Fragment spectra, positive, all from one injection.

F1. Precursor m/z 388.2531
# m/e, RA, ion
89.0599, 100, C4H9O2+
133.0860, 93, C6H13O3+
177.1120, 45, C8H17O4+
231.2703, 26, 
219.0341, 25, 
221.0327, 25, 
100.1167, 23, 
-> [M+NH4]+ of C16H34O9; best candidate, uncertain: Octaethylene glycol, OCCOCCOCCOCCOCCOCCOCCOCCO. Class: Organooxygen compounds. Confidence 0.62. Retention 0.2 min. Energy setting: 25.
Possible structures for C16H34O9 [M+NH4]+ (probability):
- Octaethylene glycol, OCCOCCOCCOCCOCCOCCOCCOCCO 62%
- not listed 38%

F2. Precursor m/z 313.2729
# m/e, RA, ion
313.2726, 100, C19H37O3+ (precursor)
109.1010, 16, C8H13+
95.0856, 16, C7H11+
85.1012, 12, C6H13+
271.2254, 11, 
97.1011, 10, C7H13+
123.1164, 10, C9H15+
81.0701, 9, C6H9+
83.0856, 8, C6H11+
221.0779, 5, 
97.1077, 5, 
308.8998, 5, 
177.0652, 5, 
113.0946, 4, 
144.8923, 4, 
-> A weak lead: MG 16:0, C19H38O4, [M+H-H2O]+. Confidence 0.67. Retention 0.1 min. Energy setting: 25.

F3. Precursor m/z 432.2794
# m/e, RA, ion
89.0601, 100, C4H9O2+
133.0860, 95, C6H13O3+
301.2226, 74, 
119.0850, 42, C9H11+
105.0701, 32, C8H9+
285.2412, 32, 
144.9044, 27, 
115.9787, 23, 
-> Best ion formula, uncertain: C18H42NO10+. Confidence 0.72. The spectrum may be mixed. Retention 0.2 min. Energy setting: 25.

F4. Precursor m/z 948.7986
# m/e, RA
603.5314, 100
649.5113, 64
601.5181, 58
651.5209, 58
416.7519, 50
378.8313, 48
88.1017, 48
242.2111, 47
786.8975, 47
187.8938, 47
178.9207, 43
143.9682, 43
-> Ion formula C61H106NO6+; adduct and structure open. Retention 0.1 min. Energy setting: 25.

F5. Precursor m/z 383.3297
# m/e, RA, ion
383.3297, 100, C27H43O+ (precursor)
81.0702, 5, C6H9+
95.0860, 3, C7H11+
365.3234, 2, 
247.2431, 2, C18H31+
157.1005, 1, C12H13+
163.1460, 1, 
145.1011, 1, C11H13+
109.1012, 1, C8H13+
330.6765, 1, 
110.9343, 1, 
296.2257, 1, 
-> C27H43O+; most likely C27H42O as [M+H]+. No structure assigned. Confidence 0.79. Retention 0.2 min. Energy setting: 25.
Possible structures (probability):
- 3,5-cholestadien-7-one, CC(C)CCCC(C)C1CCC2C3C(=O)C=C4C=CCCC4(C)C3CCC12C as [M+H]+ 51%
- CC(C)CCCC(C)C1CCC2C3=CC=C4CC(=O)CCC4(C)C3CCC21C as [M+H]+ 13%
- 7-Oxocholesterol, CC(C)CCCC(C)C1CCC2C3C(=O)C=C4CC(O)CCC4(C)C3CCC12C as [M+H-H2O]+ 4%
- CC(C)CCCC(C)C1CCC2C3C(C=O)=C4C=CCCC4(C)C3CCC12C as [M+H]+ 4%
- not listed 28%

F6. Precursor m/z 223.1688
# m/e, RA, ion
223.1693, 100, C14H23O2+ (precursor)
177.0913, 50, 
81.0701, 44, C6H9+
95.0859, 42, C7H11+
205.1576, 37, 
93.0703, 36, C7H9+
187.1483, 35, C14H19+ loss of 2 H2O
79.0545, 33, C6H7+
200.9246, 31, 
133.1004, 30, C10H13+ loss of C4H10O2
-> Ion formula C14H23O2+; adduct and structure open. Confidence 0.96. Retention 0.2 min. Energy setting: 25.
Possible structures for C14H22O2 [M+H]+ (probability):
- CC1(O)CCC2CCC(=O)C3C(C21)C3(C)C 11%
- CC1CCC2(O)C(=O)CCC3C(C12)C3(C)C 9%
- 8-tert-butyl-3-methylidene-1-oxaspiro[4.5]decan-2-one, C=C1CC2(CCC(C(C)(C)C)CC2)OC1=O 6%
- CC1CCC2C(C)(C)C(=O)C3CC(O)C12C3 5%
- not listed 69%

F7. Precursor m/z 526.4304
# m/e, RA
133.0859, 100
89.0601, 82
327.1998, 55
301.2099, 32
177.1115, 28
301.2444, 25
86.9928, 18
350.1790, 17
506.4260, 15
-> C27H60NO8+; most likely C27H56O8 as [M+NH4]+. No structure assigned. A better scan would help confirm this. Confidence 0.87. Retention 0.1 min. Energy setting: 25.
Possible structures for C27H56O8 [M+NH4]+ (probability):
- CCCCCCCCCCCCCOCCOCCOCCOCCOCCOCCOCCO 17%
- CC(C)CCCCCCCCCCOCCOCCOCCOCCOCCOCCOCCO 3%
- CCCCCCCCCCCC(C)OCCOCCOCCOCCOCCOCCOCCO (in silico) 3%
- not listed 77%

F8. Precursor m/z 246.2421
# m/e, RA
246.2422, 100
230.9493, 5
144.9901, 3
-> Best ion formula, uncertain: C14H32NO2+. A better scan would help confirm this. Retention 0.1 min. Energy setting: 25.

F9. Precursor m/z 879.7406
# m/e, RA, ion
879.7380, 100, C55H100NaO6+ (precursor)
606.5536, 7, 
578.5217, 7, 
623.5021, 7, C39H68NaO4+
580.5356, 6, 
577.5189, 5, 
597.4815, 5, 
599.5034, 5, 
579.5336, 4, 
605.5494, 4, 
575.5037, 3, 
95.0858, 2, C7H11+
601.5214, 2, C39H69O4+
83.0860, 2, C6H11+
109.1014, 1, C8H13+
331.1325, 1, 
818.2756, 1, 
265.2535, 1, C18H33O+
97.1015, 1, C7H13+
183.0480, 1, 
165.0709, 1, C13H9+
-> Ion formula C55H100NaO6+; adduct and structure open. A better scan would help confirm this. Confidence 0.95. Retention 0.1 min. Energy setting: 25.

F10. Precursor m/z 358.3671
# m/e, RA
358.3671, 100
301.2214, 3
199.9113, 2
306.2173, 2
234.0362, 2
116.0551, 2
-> Best ion formula, uncertain: C22H48NO2+. Retention 0.2 min. Energy setting: 25.

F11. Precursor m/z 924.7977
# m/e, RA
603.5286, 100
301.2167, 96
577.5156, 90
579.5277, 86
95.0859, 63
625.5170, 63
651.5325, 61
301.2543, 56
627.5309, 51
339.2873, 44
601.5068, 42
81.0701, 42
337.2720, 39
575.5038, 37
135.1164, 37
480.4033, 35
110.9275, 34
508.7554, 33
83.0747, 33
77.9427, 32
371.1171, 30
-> Ion formula C59H106NO6+; adduct and structure open. Retention 0.2 min. Energy setting: 25.

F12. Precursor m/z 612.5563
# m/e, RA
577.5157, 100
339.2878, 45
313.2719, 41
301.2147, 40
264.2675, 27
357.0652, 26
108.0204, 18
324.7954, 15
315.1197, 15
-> Ion formula C37H74NO5+; adduct and structure open. Retention 0.1 min. Energy setting: 25.

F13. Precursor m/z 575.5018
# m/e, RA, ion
575.5029, 100, C37H67O4+ (precursor)
95.0855, 28, C7H11+
81.0702, 21, C6H9+
109.1014, 17, C8H13+
83.0857, 9, C6H11+
263.2362, 7, C18H31O+
123.1175, 7, C9H15+
97.1006, 7, C7H13+
285.2477, 6, 
168.0664, 6, 
231.2664, 5, 
85.1009, 5, C6H13+
175.1829, 5, 
239.2329, 5, 
137.1321, 5, C10H17+
-> Best ion formula, uncertain: C37H67O4+. Confidence 0.77. Retention 0.1 min. Energy setting: 25.

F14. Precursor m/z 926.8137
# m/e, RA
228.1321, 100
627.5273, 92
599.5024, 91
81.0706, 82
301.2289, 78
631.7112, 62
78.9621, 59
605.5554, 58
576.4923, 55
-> Best ion formula, uncertain: C59H108NO6+. Retention 0.1 min. Energy setting: 25.

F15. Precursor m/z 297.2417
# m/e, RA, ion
279.2310, 100, 
121.1011, 35, C9H13+
81.0701, 35, C6H9+
95.0858, 31, C7H11+
261.2206, 26, C18H29O+ loss of 2 H2O
100.0758, 21, 
109.1012, 21, C8H13+
243.2106, 17, C18H27+ loss of 3 H2O
135.1167, 15, C10H15+
169.1580, 15, C11H21O+
141.1268, 14, C9H17O+
297.2395, 13, C18H33O3+ (precursor)
123.1168, 12, C9H15+
229.7755, 11, 
155.1432, 11, C10H19O+
107.0859, 11, C8H11+
93.0704, 11, C7H9+
90.9518, 11, 
256.2650, 11, 
169.1230, 10, C10H17O2+
183.1739, 10, C12H23O+
254.2007, 10, 
83.0861, 9, C6H11+
261.1499, 9, 
86.8902, 8, 
-> Ion formula C18H33O3+; adduct and structure open. Confidence 1.00. Retention 0.1 min. Energy setting: 25.

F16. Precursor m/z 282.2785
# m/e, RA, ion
282.2780, 100, C18H36NO+ (precursor)
247.2410, 28, 
265.2520, 22, C18H33O+ loss of NH3
97.1014, 16, C7H13+
83.0859, 16, C6H11+
111.1167, 13, C8H15+
81.0703, 12, C6H9+
95.0858, 11, C7H11+
135.1170, 10, C10H15+
121.1009, 10, C9H13+
114.0908, 8, C6H12NO+
149.1321, 7, C11H17+
214.0045, 7, 
163.1481, 7, 
165.1639, 6, C12H21+
109.1015, 6, C8H13+
191.1796, 6, 
107.0860, 6, C8H11+
128.1074, 6, C7H14NO+
100.0757, 5, C5H10NO+
97.0652, 5, C6H9O+
212.2000, 5, 
125.1320, 5, C9H17+
123.1172, 5, C9H15+
85.1024, 5, 
218.9081, 5, 
238.8589, 4, 
-> A weak lead: FA 18:1 amide, C18H35NO, [M+H]+. Confidence 0.59. Retention 0.1 min. Energy setting: 25.

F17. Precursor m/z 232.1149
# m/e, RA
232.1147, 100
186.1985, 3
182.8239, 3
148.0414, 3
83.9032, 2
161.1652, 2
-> Best ion formula, uncertain: C8H19NNaO5+. This ion alone may not settle the call. Retention 0.1 min. Energy setting: 25.

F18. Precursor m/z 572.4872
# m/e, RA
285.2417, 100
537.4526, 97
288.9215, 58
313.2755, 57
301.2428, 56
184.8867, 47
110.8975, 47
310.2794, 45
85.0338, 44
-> Best ion formula, uncertain: C33H66NO6+. A better scan would help confirm this. Retention 0.1 min. Energy setting: 25.

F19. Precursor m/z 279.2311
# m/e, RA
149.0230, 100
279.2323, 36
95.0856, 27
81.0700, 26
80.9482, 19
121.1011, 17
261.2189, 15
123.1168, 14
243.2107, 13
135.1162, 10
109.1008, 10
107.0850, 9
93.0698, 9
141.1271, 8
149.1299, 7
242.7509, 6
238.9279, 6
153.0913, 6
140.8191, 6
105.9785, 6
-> Ion formula C18H31O2+; adduct and structure open. The spectrum may be mixed. Retention 0.1 min. Energy setting: 25.

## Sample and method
Mass spectrometer: Thermo Q Exactive Plus Orbitrap
Method: positive mode, reversed phase C18
Run type: pooled QC
Sample: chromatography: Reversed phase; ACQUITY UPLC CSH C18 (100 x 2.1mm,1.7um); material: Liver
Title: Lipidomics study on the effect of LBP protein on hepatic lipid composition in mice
